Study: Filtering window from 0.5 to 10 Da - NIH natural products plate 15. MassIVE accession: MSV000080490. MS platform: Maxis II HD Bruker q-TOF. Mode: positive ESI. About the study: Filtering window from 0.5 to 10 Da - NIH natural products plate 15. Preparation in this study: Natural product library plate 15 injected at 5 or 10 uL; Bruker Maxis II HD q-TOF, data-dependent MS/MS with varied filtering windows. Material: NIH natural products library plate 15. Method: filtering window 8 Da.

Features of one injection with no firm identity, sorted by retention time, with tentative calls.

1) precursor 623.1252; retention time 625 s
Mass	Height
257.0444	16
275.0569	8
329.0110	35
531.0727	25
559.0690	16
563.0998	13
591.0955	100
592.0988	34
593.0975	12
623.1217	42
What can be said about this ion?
Mass differences fit CH4O to 591.0955, C2H4O2 to 563.0998. No formula scored well. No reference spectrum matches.

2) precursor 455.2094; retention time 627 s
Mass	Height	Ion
203.1064	46	C13H15O2+
205.1217	33	C13H17O2+
221.1186	28	C13H17O3+
282.2782	24
381.1329	23	C22H21O6+ loss of C4H10O
387.1419	33
399.1410	13
409.2000	8	C25H29O5+ loss of CH2O2
437.1964	10	C26H29O6+ loss of H2O
455.2059	100	C26H31O7+ (precursor)
Best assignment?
Ion C26H31O7+, likely [M+H]+ of C26H30O7; structure open. A better scan would help confirm this.

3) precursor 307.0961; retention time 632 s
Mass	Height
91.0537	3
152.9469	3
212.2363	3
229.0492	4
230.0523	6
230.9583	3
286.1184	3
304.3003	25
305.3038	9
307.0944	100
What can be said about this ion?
Best ion formula, uncertain: C17H16NaO4+. A better scan would help confirm this.

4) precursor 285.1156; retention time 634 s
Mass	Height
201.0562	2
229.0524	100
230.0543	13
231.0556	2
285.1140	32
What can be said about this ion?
Best ion formula, uncertain: C17H17O4+. A better scan would help confirm this. Some main peaks are unassigned, so the spectrum may be mixed.

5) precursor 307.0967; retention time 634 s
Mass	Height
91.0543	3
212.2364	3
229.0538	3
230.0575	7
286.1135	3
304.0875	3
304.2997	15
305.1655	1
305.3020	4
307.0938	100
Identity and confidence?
Best ion formula, uncertain: C17H16NaO4+. A better scan would help confirm this.

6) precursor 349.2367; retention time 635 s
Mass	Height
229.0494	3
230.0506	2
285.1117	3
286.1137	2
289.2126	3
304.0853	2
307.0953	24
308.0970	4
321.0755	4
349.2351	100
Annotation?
The ion is C19H34NaO4+. Another ion of the same compound would help confirm this.

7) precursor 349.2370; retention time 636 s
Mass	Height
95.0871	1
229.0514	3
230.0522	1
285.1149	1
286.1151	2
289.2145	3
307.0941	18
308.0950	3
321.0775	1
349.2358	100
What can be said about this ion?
The ion is C19H34NaO4+. Another ion of the same compound would help confirm this.

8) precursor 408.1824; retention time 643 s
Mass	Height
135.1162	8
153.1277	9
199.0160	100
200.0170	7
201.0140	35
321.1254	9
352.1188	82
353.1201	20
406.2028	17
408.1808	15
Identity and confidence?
Mass differences fit C4H8 to 352.1188. No formula scored well. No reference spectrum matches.
